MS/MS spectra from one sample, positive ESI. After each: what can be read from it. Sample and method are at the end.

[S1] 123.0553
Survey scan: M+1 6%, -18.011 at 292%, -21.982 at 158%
68.993;1,
80.050;11 C5H6N+,
96.044;2 C5H6NO+,
105.074;1,
123.055;100 C6H7N2O+ (precursor)
-> [M+H]+ of C6H6N2O; a weak lead is Nicotinamide, NC(=O)c1cccnc1 or something close to it. Class: Pyridines and derivatives. Confidence 0.53. RT = 0.1 min Energy setting: 40.
Structure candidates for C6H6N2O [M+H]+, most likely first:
  0.45 Nicotinamide, NC(=O)c1cccnc1
  0.03 Isonicotinamide, NC(=O)c1ccncc1
  0.52 none of these

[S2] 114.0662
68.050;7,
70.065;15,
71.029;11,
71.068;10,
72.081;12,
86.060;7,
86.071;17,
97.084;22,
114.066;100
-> Ion formula C4H8N3O+; adduct and structure open. The spectrum may be mixed. RT = 0.1 min Energy setting: 40.

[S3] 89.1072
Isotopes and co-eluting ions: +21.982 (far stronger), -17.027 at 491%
55.054;29,
57.058;6,
72.044;6,
72.081;100 C4H10N+
-> Likely formula C4H12N2 ([M+H]+, ion C4H13N2+). Class: Organonitrogen compounds. Confidence 0.86. RT = 0.1 min Energy setting: 40.
Structure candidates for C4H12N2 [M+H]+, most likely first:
  0.36 Putrescine, NCCCCN
  0.05 butane-1,3-diamine, CC(N)CCN
  0.04 1,2-diamino-2-methylpropane, CC(C)(N)CN
  0.04 butane-1,2-diamine, CCC(N)CN
  0.51 none of these

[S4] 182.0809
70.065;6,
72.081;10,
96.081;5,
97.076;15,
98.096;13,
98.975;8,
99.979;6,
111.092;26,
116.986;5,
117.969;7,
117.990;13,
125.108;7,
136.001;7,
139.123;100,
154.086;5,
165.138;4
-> Small ions: 96.081 C6H10N+, 72.081 C4H10N+, 70.065 C4H8N+. The spectrum may be mixed. RT = 0.2 min Energy setting: 40.

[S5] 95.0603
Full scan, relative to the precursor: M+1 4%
54.034;100 C3H4N+,
66.018;4,
67.370;5,
67.603;4,
91.420;4,
95.060;25 C5H7N2+ (precursor)
-> Ion formula C5H7N2+; adduct and structure open. This scan alone may not settle the call. Confidence 0.96. RT = 0.2 min Energy setting: 40.

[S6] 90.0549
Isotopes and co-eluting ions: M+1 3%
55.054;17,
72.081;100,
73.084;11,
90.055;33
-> Ion formula C3H8NO2+; adduct and structure open. Some main peaks are unassigned, so the spectrum may be mixed. RT = 0.3 min Energy setting: 40.

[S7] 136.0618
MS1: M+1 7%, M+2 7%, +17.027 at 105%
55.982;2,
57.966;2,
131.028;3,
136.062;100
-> Tentative composition C5H6N5+. RT = 0.3 min Energy setting: 40.

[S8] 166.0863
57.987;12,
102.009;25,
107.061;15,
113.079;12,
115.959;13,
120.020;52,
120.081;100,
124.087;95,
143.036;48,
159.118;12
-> [M+H]+ of C9H11NO2; a weak lead is Phenylalanine, NC(Cc1ccccc1)C(=O)O or something close to it. The spectrum may be mixed. RT = 0.4 min Energy setting: 40.

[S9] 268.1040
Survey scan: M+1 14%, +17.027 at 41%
50.837;6,
52.359;7,
59.061;7 C2H7N2+,
66.571;6,
71.612;7,
86.539;8,
90.769;8,
95.669;8,
105.231;7,
106.985;8,
136.062;100 C5H6N5+,
184.472;10
-> Ion formula C10H14N5O4+; adduct and structure open. Confidence 0.92. RT = 0.4 min Energy setting: 40.
Structure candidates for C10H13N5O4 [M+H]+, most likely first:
  0.27 Adenosine, Nc1ncnc2c1ncn2C1OC(CO)C(O)C1O
  0.05 2-(hydroxymethyl)-5-(2-imino-1H-purin-9-yl)oxolane-3,4-diol, N=c1nc2c(c[nH]1)ncn2C1OC(CO)C(O)C1O
  0.68 none of these

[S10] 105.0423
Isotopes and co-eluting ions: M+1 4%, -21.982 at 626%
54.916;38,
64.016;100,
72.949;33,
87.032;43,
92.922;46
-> Tentative composition C4H6N2Na+. RT = 0.4 min Energy setting: 40.

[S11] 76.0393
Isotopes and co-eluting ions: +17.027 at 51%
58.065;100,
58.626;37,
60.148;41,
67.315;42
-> Tentative composition C2H6NO2+. This scan alone may not settle the call. Some main peaks are unassigned, so the spectrum may be mixed. RT = 0.5 min Energy setting: 40.

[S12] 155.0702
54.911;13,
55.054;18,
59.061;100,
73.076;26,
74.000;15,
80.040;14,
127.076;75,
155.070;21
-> Tentative composition C8H11O3+. The spectrum may be mixed. RT = 0.5 min Energy setting: 40.

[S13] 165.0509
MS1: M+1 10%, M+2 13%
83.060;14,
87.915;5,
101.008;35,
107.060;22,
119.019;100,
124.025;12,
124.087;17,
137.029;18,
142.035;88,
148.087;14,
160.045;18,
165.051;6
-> Likely magnesium adduct ion: MgC6H9N2O2+. Confidence 0.51. RT = 0.6 min Energy setting: 40.

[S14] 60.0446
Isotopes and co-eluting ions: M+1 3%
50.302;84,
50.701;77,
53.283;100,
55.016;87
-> Ion formula C2H6NO+; adduct and structure open. Possibly formed in the source. Some main peaks are unassigned, so the spectrum may be mixed. RT = 0.6 min Energy setting: 40.

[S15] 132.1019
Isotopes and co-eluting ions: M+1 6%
69.070;6 C5H9+,
86.096;100 C5H12N+
-> [M+H]+ of C6H13NO2; a weak lead is Isoleucine, CCC(C)C(N)C(=O)O or something close to it. Class: Carboxylic acids and derivatives. Confidence 0.53. RT = 0.7 min Energy setting: 40.
Structure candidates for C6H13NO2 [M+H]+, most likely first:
  0.32 Isoleucine, CCC(C)C(N)C(=O)O
  0.09 Leucine, CC(C)CC(N)C(=O)O
  0.03 Norleucine, CCCCC(N)C(=O)O
  0.56 none of these

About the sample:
Organism: Mus musculus
Acquired on: Thermo Q Exactive Plus Orbitrap
Treatment: untreated
Material: bone marrow-derived macrophages
Genotype: wild type
Title: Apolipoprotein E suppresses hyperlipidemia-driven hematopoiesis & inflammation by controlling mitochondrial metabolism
